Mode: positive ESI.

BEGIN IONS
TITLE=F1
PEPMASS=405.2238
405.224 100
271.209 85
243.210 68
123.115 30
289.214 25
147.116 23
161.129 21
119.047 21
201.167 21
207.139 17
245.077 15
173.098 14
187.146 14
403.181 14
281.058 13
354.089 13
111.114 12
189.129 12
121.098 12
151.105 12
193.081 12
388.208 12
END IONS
Low-mass fragments fit 147.116 C11H15+. Formula: undetermined. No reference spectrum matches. Elutes at 6.0 min.

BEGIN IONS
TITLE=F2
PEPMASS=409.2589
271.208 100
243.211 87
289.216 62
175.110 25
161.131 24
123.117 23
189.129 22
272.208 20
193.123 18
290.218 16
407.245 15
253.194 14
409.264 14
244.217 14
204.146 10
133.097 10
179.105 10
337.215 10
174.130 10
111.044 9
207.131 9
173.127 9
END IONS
Tentative composition C23H37O6+. Elutes at 6.0 min.

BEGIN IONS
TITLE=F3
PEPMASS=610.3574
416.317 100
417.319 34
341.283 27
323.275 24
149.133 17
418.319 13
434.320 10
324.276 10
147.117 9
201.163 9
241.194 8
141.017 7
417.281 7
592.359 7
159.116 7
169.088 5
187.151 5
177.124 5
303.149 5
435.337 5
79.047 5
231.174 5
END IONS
Composition C32H52NO10+; not identified further. Elutes at 6.1 min.

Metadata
Sample origin: Homo sapiens
Instrument: maXis 4G
Study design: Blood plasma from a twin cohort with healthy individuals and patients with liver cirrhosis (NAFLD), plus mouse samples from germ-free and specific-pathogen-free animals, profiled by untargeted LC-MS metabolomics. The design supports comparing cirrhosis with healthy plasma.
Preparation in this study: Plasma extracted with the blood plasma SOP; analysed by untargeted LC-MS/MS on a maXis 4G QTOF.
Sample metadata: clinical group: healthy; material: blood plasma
Data set: Nobel twin study blood plasma
